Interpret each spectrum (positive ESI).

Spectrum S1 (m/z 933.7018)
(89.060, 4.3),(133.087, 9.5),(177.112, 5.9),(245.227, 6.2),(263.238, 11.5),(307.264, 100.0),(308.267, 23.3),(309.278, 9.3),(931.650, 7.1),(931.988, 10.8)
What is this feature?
Tentative composition C52H99N2NaO8P+. This ion alone may not settle the call. tR 10.6 min.

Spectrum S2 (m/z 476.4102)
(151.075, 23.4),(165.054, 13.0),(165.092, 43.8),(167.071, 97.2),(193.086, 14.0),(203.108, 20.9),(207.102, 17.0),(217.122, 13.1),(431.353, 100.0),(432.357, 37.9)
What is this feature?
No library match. Ranked ion formulas (unconfirmed): C30H54NO3+ 0.76. Top candidate: [M+H]+ of C30H53NO3. Precursor loses C2H7N to 431.353. Small ions: 165.092 C10H13O2+. tR 10.6 min.

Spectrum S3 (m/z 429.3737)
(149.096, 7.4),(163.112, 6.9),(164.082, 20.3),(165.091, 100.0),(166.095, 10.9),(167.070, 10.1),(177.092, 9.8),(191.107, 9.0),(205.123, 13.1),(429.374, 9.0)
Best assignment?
Likely formula C29H48O2 ([M+H]+, ion C29H49O2+). Likely class: Prenol lipids. tR 10.8 min.
Chance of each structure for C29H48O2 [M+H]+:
C=C(C)CCCC(C)CCCC(C)CCCC1(C)CCc2c(C)c(O)c(C)c(C)c2O1: 0.30
C=C(C)C(CCC(C)CCCC(C)C)CCC1(C)CCc2c(C)c(O)c(C)c(C)c2O1: 0.03
something else: 0.67

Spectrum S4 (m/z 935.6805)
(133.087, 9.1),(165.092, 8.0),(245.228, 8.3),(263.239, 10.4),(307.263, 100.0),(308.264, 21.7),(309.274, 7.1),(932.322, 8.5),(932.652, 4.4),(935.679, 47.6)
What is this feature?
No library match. Formula: undetermined. Small ions: 165.092 C10H13O2+, 133.087 C6H13O3+. tR 11.0 min.

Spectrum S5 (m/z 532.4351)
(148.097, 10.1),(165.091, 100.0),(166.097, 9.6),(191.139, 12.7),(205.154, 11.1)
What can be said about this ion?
Tentative composition C33H58NO4+. Likely class: Prenol lipids. tR 11.0 min.

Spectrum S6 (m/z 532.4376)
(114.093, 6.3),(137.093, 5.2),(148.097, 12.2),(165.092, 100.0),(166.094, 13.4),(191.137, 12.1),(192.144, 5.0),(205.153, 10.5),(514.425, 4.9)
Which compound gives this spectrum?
Tentative composition C33H58NO4+. Likely class: Prenol lipids. tR 11.3 min.

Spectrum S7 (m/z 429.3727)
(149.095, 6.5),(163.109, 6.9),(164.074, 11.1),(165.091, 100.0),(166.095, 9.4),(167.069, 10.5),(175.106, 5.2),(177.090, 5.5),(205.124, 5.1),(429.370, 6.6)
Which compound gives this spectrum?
Likely formula C29H48O2 ([M+H]+, ion C29H49O2+). Likely class: Prenol lipids. This scan alone may not settle the call. tR 11.3 min.
Chance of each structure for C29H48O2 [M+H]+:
Cc1c(C)c2c(c(C)c1O)CCC(C)(C=CCC(C)CCCC(C)CCCC(C)C)O2: 0.17
Cc1c(C)c2c(c(C)c1O)CCC(C)(CCCC(C)CCCC(C)CCC1CC1C)O2: 0.05
C=C(C)C(CCC(C)CCCC(C)C)CCC1(C)CCc2c(C)c(O)c(C)c(C)c2O1: 0.04
CCCCCCCCCCCCCC=CCC1(C)CCc2c(C)c(O)c(C)c(C)c2O1: 0.03
something else: 0.71

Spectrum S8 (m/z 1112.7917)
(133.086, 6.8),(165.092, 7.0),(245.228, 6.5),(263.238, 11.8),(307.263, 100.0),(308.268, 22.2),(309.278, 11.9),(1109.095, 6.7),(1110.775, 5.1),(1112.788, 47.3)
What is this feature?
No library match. Formula: undetermined. Small ions: 165.092 C10H13O2+, 133.086 C6H13O3+. tR 11.4 min.

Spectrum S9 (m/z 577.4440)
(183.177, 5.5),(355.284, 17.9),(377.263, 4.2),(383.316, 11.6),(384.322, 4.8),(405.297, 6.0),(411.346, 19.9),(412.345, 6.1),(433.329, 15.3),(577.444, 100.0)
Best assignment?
Tentative composition C33H62NaO6+. tR 11.6 min.

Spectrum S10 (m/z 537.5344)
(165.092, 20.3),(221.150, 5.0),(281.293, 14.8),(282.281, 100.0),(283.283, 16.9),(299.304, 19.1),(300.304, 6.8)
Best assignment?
Tentative composition C34H69N2O2+. This scan alone may not settle the call. tR 12.0 min.

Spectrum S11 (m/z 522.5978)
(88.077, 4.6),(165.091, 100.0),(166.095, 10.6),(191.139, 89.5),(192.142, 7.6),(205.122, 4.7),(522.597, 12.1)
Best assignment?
Composition C36H76N+; not identified further. This scan alone may not settle the call. Some main peaks are unassigned, so the spectrum may be mixed. tR 12.9 min.

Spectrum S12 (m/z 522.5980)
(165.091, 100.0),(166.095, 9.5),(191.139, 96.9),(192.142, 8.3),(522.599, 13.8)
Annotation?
Composition C36H76N+; not identified further. This scan alone may not settle the call. Some main peaks are unassigned, so the spectrum may be mixed. tR 13.0 min.

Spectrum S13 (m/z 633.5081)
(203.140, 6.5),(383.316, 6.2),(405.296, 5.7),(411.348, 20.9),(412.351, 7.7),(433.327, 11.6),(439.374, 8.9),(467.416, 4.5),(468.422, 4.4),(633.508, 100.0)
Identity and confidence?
Tentative composition C37H70NaO6+. This scan alone may not settle the call. tR 13.1 min.

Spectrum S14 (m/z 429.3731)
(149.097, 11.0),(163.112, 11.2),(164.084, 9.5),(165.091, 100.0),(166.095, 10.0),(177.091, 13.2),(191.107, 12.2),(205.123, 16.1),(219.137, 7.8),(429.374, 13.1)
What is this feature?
Likely formula C29H48O2 ([M+H]+, ion C29H49O2+). Likely class: Prenol lipids. tR 13.2 min.
Chance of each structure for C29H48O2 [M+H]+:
C=C(C)CCCC(C)CCCC(C)CCCC1(C)CCc2c(C)c(O)c(C)c(C)c2O1: 0.30
C=C(C)C(CCC(C)CCCC(C)C)CCC1(C)CCc2c(C)c(O)c(C)c(C)c2O1: 0.03
something else: 0.67

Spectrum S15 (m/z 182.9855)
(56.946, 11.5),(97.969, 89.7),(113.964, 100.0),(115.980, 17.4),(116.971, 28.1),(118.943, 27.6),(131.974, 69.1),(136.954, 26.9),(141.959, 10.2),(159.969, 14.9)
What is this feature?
Reads as inorganic or metal-containing ion. tR 13.4 min.

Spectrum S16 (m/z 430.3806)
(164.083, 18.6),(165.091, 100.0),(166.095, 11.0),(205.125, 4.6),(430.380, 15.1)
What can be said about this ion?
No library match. Ranked ion formulas (unconfirmed): C25H53NO2P+ 0.08. tR 13.4 min.

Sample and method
Source given for the study: food metagenome
Mass spectrometer: maXis
Sample: method: C18 reverse phase UHPLC, ESI positive, Bruker maXis impact HD; food category: food_source_plant; extract: ethanol-water (9:1); material: Juice_with_coconut; setting: liquid
Study: GFOP - Food - Beverage - Data set 1
